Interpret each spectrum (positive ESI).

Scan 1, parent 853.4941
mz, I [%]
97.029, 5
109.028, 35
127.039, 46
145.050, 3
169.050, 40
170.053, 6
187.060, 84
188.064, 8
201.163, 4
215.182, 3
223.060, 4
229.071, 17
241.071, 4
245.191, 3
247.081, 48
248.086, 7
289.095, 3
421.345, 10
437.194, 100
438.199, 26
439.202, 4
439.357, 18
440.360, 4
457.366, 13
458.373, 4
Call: Ion C45H73O15+, likely [M+H]+ of C45H72O15; structure open. It comes off at 5.8 min.
Annotated peaks: m/z 97.029 C5H5O2+ | m/z 109.028 C6H5O2+ | m/z 127.039 C6H7O3+ | m/z 169.050 C8H9O4+ | m/z 187.060 C8H11O5+ | m/z 229.071 C10H13O6+ | m/z 247.081 C10H15O7+ | m/z 439.357 C30H47O2+

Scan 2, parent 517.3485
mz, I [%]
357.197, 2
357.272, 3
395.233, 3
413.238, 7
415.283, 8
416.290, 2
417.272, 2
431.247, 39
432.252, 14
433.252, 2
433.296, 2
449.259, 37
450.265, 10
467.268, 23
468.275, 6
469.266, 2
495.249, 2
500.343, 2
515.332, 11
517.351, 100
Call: Tentative composition C29H50NaO6+. It comes off at 5.9 min.

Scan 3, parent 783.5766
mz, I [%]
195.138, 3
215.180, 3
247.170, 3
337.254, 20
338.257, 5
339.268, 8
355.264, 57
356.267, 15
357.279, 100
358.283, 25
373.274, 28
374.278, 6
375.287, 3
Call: Tentatively CC(CCC(=O)O)C1CCC2C3C(O)CC4CC(OC(=O)CCC(C)C5CCC6C7C(O)CC8CC(O)CCC8(C)C7CC(O)C56C)CCC4(C)C3CCC12C or a related isomer (C48H78O8, [M+H]+). It comes off at 6.0 min.
Annotated peaks: m/z 337.254 C24H33O+ | m/z 339.268 C24H35O+ | m/z 355.264 C24H35O2+ | m/z 357.279 C24H37O2+ | m/z 373.274 C24H37O3+
Candidates for C48H78O8 [M+H]+, with the chance of each: CC(CCC(=O)O)C1CCC2C3C(O)CC4CC(OC(=O)CCC(C)C5CCC6C7C(O)CC8CC(O)CCC8(C)C7CC(O)C56C)CCC4(C)C3CCC12C 0.38 | CC(CCC(=O)OC1CCC2(C)C(C1)CC(O)C1C2CC(O)C2(C)C(C(C)CCC(=O)O)CCC12)C1CCC2C3CCC4CC(O)CCC4(C)C3CC(O)C12C 0.10 | CC(CCC(=O)OC1CCC2(C)C(C1)CC(O)C1C2CC(O)C2(C)C(C(C)CCC(=O)O)CCC12)C1CCC2C3C(O)CC4CC(O)CCC4(C)C3CCC12C 0.07 | something else 0.45

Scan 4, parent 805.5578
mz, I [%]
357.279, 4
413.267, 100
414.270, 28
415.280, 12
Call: Tentatively CC(CCC(=O)O)C1CCC2C3C(O)CC4CC(OC(=O)CCC(C)C5CCC6C7C(O)CC8CC(O)CCC8(C)C7CC(O)C56C)CCC4(C)C3CCC12C or a related isomer (C48H78O8, [M+Na]+). Another ion of the same compound would help confirm this. It comes off at 6.0 min.
Annotated peaks: m/z 413.267 C24H38NaO4+

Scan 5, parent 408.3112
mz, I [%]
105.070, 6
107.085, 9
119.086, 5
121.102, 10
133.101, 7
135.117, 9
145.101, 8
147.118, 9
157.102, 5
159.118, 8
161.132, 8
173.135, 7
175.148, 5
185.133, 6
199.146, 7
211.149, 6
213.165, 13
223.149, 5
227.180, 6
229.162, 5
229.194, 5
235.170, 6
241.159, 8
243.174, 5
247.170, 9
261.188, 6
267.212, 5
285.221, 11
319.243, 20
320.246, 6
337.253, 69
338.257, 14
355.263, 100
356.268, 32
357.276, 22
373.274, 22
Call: Tentatively 7alpha-hydroxy-3-oxo-5beta-cholan-24-oate, CC(CCC(=O)O)C1CCC2C3C(O)CC4CC(=O)CCC4(C)C3CCC12C or a related isomer (C24H38O4, [M+NH4]+). Class: Steroids and steroid derivatives. It comes off at 6.0 min.
Annotated peaks: m/z 105.070 C8H9+ | m/z 107.085 C8H11+ | m/z 119.086 C9H11+ | m/z 121.102 C9H13+ | m/z 133.101 C10H13+ | m/z 135.117 C10H15+ | m/z 145.101 C11H13+ | m/z 147.118 C11H15+ | m/z 157.102 C12H13+ | m/z 159.118 C12H15+ | m/z 161.132 C12H17+ | m/z 175.148 C13H19+ | m/z 185.133 C14H17+ | m/z 211.149 C16H19+ loss of C8H23NO4 | m/z 213.165 C16H21+ loss of C8H21NO4 | m/z 223.149 C17H19+ loss of C7H23NO4 | m/z 235.170 C15H23O2+ loss of C9H19NO2 | m/z 247.170 C16H23O2+ loss of C8H19NO2 | m/z 319.243 C24H31+ loss of H11NO4 | m/z 337.253 C24H33O+ loss of H9NO3 | m/z 355.263 C24H35O2+ loss of 2 H2O + NH3 | m/z 373.274 C24H37O3+ loss of H2O + NH3
Candidates for C24H38O4 [M+NH4]+, with the chance of each: 7alpha-hydroxy-3-oxo-5beta-cholan-24-oate, CC(CCC(=O)O)C1CCC2C3C(O)CC4CC(=O)CCC4(C)C3CCC12C 0.41 | 12alpha-hydroxy-3-oxo-5beta-cholan-24-oate, CC(CCC(=O)O)C1CCC2C3CCC4CC(=O)CCC4(C)C3CC(O)C12C 0.24 | 3beta-Hydroxy-11-oxo-5beta-cholan-24-oic Acid, CC(CCC(=O)O)C1CCC2C3CCC4CC(O)CCC4(C)C3C(=O)CC12C 0.06 | CC(CCC(=O)O)C1CCC2C3CC(=O)C4CC(O)CCC4(C)C3CCC12C 0.05 | something else 0.24

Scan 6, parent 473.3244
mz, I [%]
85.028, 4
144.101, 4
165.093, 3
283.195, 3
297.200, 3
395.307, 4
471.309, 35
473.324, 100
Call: Tentative composition C27H46NaO5+. A better scan would help confirm this. It comes off at 6.1 min.

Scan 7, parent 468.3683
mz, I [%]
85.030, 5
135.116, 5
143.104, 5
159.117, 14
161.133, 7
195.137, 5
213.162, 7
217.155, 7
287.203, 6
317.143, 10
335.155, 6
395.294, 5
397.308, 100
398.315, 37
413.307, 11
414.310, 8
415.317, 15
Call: Composition C27H50NO5+; not identified further. A better scan would help confirm this. It comes off at 6.1 min.

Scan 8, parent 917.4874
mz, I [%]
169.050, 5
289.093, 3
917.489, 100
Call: Tentative composition C47H74NaO16+. A better scan would help confirm this. It comes off at 6.2 min.
Annotated peaks: m/z 169.050 C8H9O4+ | m/z 289.093 C12H17O8+ | m/z 917.489 C47H74NaO16+ (precursor)

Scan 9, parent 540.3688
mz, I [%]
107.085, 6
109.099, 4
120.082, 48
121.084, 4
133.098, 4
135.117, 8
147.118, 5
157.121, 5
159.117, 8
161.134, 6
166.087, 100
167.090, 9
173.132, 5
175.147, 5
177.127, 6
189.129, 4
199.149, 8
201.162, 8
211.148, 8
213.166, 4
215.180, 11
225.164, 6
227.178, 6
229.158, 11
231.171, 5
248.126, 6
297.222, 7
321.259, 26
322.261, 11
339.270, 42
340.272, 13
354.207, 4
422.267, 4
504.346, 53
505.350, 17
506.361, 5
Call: [M+H]+ of C33H49NO5, probably Phe-DCA, CC(CCC(=O)NC(Cc1ccccc1)C(=O)O)C1CCC2C3CCC4CC(O)CCC4(C)C3CC(O)C12C. Class: Steroids and steroid derivatives. It comes off at 6.3 min.
Annotated peaks: m/z 120.082 C8H10N+ phenylalanine immonium | m/z 135.117 C10H15+ | m/z 159.117 C12H15+ | m/z 161.134 C12H17+ | m/z 166.087 C9H12NO2+ (piece *NC(Cc1ccccc1)C(=O)O) | m/z 173.132 C13H17+ | m/z 177.127 C12H17O+ | m/z 199.149 C15H19+ | m/z 211.148 C16H19+ | m/z 215.180 C16H23+ | m/z 225.164 C17H21+ | m/z 229.158 C16H21O+ | m/z 297.222 C21H29O+ | m/z 321.259 C24H33+ | m/z 339.270 C24H35O+ | m/z 354.207 C22H28NO3+ loss of C11H22O2
Candidates for C33H49NO5 [M+H]+, with the chance of each: Phe-DCA, CC(CCC(=O)NC(Cc1ccccc1)C(=O)O)C1CCC2C3CCC4CC(O)CCC4(C)C3CC(O)C12C 0.72 | Phenylalanine conjugated chenodeoxycholic acid, CC(CCC(=O)NC(Cc1ccccc1)C(=O)O)C1CCC2C3C(O)CC4CC(O)CCC4(C)C3CCC12C 0.04 | something else 0.24

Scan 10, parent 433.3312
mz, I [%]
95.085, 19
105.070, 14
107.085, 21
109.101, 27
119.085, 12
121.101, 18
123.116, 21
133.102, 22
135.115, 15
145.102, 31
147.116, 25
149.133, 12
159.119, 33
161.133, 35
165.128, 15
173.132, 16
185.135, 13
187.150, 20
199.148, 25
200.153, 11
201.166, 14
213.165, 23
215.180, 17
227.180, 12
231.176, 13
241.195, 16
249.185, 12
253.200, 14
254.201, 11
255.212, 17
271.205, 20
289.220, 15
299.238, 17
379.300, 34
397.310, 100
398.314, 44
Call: Likely trihydroxycholestanoic acid, CC(CCCC(C)C1CCC2C3C(O)CC4CC(O)CCC4(C)C3CC(O)C12C)C(=O)O or a close isomer (C27H46O5, [M+H-H2O]+). Class: Steroids and steroid derivatives. It comes off at 6.5 min.
Annotated peaks: m/z 95.085 C7H11+ | m/z 105.070 C8H9+ | m/z 107.085 C8H11+ | m/z 109.101 C8H13+ | m/z 119.085 C9H11+ | m/z 121.101 C9H13+ | m/z 123.116 C9H15+ | m/z 133.102 C10H13+ | m/z 145.102 C11H13+ | m/z 147.116 C11H15+ | m/z 149.133 C11H17+ | m/z 161.133 C12H17+ | m/z 165.128 C11H17O+ | m/z 173.132 C13H17+ | m/z 199.148 C15H19+ | m/z 213.165 C16H21+ | m/z 215.180 C16H23+ | m/z 227.180 C17H23+ | m/z 241.195 C18H25+ loss of C9H20O4 | m/z 249.185 C16H25O2+ loss of C11H20O2 | m/z 271.205 C19H27O+ loss of C8H18O3 | m/z 299.238 C21H31O+ loss of C6H14O3 | m/z 379.300 C27H39O+ loss of 3 H2O | m/z 397.310 C27H41O2+ loss of 2 H2O
Candidates, with the chance of each: trihydroxycholestanoic acid, CC(CCCC(C)C1CCC2C3C(O)CC4CC(O)CCC4(C)C3CC(O)C12C)C(=O)O as [M+H-H2O]+ 0.13 | 3beta,7alpha-Dihydroxy-5-cholestenoate, CC(CCCC(C)C1CCC2C3C(O)C=C4CC(O)CCC4(C)C3CCC12C)C(=O)O as [M+H]+ 0.04 | 3beta,4beta-dihydroxycholest-5-en-26-oate, CC(CCCC(C)C1CCC2C3CC=C4C(O)C(O)CCC4(C)C3CCC12C)C(=O)O as [M+H]+ 0.04 | something else 0.79

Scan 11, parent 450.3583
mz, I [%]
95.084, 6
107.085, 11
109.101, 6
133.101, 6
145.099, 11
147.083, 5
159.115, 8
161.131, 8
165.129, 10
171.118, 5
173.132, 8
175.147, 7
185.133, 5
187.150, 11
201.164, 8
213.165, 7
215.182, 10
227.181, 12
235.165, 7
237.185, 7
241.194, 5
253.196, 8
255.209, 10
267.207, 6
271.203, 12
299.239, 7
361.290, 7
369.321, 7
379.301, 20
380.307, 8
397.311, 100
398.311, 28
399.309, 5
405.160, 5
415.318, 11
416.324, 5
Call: Ion C27H48NO4+, likely [M+NH4]+ of C27H44O4; structure open. Class: Steroids and steroid derivatives. A better scan would help confirm this. It comes off at 6.5 min.
Annotated peaks: m/z 107.085 C8H11+ | m/z 109.101 C8H13+ | m/z 133.101 C10H13+ | m/z 171.118 C13H15+ | m/z 173.132 C13H17+ | m/z 185.133 C14H17+ | m/z 201.164 C15H21+ | m/z 213.165 C16H21+ | m/z 227.181 C17H23+ | m/z 237.185 C15H25O2+ | m/z 241.194 C18H25+ | m/z 361.290 C27H37+ loss of H11NO4 | m/z 379.301 C27H39O+ loss of H9NO3 | m/z 397.311 C27H41O2+ loss of 2 H2O + NH3

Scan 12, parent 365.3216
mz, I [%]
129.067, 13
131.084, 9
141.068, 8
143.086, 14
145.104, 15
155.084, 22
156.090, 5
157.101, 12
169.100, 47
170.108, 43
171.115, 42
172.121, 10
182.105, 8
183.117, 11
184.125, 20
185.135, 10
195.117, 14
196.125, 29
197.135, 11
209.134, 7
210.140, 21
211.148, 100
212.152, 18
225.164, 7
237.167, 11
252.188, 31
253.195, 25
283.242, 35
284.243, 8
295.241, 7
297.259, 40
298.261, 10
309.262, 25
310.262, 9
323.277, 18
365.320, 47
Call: Tentative composition C27H41+. It comes off at 6.6 min.
Annotated peaks: m/z 143.086 C11H11+ | m/z 157.101 C12H13+ | m/z 169.100 C13H13+ loss of C14H28 | m/z 183.117 C14H15+ loss of C13H26 | m/z 184.125 C14H16+• | m/z 195.117 C15H15+ loss of C12H26 | m/z 196.125 C15H16+• | m/z 210.140 C16H18+• | m/z 211.148 C16H19+ loss of C11H22 | m/z 225.164 C17H21+ loss of C10H20 | m/z 252.188 C19H24+• | m/z 253.195 C19H25+ loss of C8H16 | m/z 283.242 C21H31+ loss of C6H10 | m/z 295.241 C22H31+ loss of C5H10 | m/z 297.259 C22H33+ loss of C5H8 | m/z 365.320 C27H41+ (precursor)
Candidates, with the chance of each: Cc1cc2c(c3c1C(C(C)CCCC(C)C)CC3)CCC1CC(O)CCC21C as [M+H-H2O]+ 0.09 | Cc1c2c(cc3c1CCC1(C)C3CCC1C(C)CCCC(C)C)C=CCC2 as [M+H]+ 0.05 | something else 0.86

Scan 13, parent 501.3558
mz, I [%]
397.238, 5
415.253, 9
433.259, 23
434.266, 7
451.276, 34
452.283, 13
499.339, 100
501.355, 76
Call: Composition C29H50NaO5+; not identified further. Another ion of the same compound would help confirm this. It comes off at 6.9 min.

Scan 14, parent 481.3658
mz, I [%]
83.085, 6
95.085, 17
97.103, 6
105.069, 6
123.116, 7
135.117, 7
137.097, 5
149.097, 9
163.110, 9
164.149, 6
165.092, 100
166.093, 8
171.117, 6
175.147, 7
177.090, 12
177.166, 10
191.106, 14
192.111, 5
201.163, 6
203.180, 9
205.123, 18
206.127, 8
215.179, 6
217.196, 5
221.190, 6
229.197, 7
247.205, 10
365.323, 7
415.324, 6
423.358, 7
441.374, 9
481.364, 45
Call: Ion C30H50NaO3+, likely [M+Na]+ of C30H50O3; structure open. A better scan would help confirm this. It comes off at 7.3 min.
Annotated peaks: m/z 83.085 C6H11+ | m/z 95.085 C7H11+ | m/z 135.117 C10H15+ | m/z 137.097 C9H13O+ | m/z 149.097 C10H13O+ | m/z 163.110 C9H16NaO+ | m/z 165.092 C10H13O2+ | m/z 171.117 C13H15+ | m/z 177.090 C11H13O2+ | m/z 191.106 C12H15O2+ | m/z 203.180 C15H23+ | m/z 205.123 C13H17O2+ | m/z 215.179 C16H23+ | m/z 217.196 C16H25+ | m/z 221.190 C15H25O+ | m/z 247.205 C17H27O+ | m/z 441.374 C30H49O2+ loss of HNaO | m/z 481.364 C30H50NaO3+ (precursor)

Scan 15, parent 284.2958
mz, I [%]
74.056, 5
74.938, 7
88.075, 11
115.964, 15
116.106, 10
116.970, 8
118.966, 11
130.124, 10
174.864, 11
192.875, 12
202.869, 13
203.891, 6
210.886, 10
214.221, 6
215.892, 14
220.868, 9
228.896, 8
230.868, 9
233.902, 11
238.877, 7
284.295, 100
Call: Likely inorganic or metal-containing ion. It comes off at 8.5 min.

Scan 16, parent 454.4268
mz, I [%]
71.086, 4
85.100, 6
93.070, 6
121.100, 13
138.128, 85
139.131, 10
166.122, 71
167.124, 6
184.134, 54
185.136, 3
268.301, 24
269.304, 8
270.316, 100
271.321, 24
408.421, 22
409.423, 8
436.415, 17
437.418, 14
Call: Tentatively 10-(octadecylamino)-10-oxodecanoic acid, CCCCCCCCCCCCCCCCCCNC(=O)CCCCCCCCC(=O)O or a related isomer (C28H55NO3, [M+H]+). Class: Fatty Acyls. It comes off at 9.2 min.
Annotated peaks: m/z 71.086 C5H11+ | m/z 85.100 C6H13+ | m/z 93.070 C7H9+ | m/z 121.100 C9H13+ | m/z 138.128 C9H16N+ | m/z 166.122 C10H16NO+ | m/z 184.134 C10H18NO2+ | m/z 268.301 C18H38N+ loss of C10H18O3 | m/z 270.316 C18H40N+ loss of C10H16O3 | m/z 408.421 C27H54NO+ loss of CH2O2 | m/z 436.415 C28H54NO2+ loss of H2O
Candidates for C28H55NO3 [M+H]+, with the chance of each: 10-(octadecylamino)-10-oxodecanoic acid, CCCCCCCCCCCCCCCCCCNC(=O)CCCCCCCCC(=O)O 0.69 | something else 0.31

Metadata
Species: Acinonyx jubatus
Instrument: maXis
Preparation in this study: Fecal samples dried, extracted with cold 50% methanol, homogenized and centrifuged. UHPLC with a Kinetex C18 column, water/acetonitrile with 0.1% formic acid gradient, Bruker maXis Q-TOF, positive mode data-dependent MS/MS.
Sample: method: C18 UHPLC, maXis Q-TOF, positive mode; material: feces; treatment: diet transition phase 2; extract: 50% methanol
Title: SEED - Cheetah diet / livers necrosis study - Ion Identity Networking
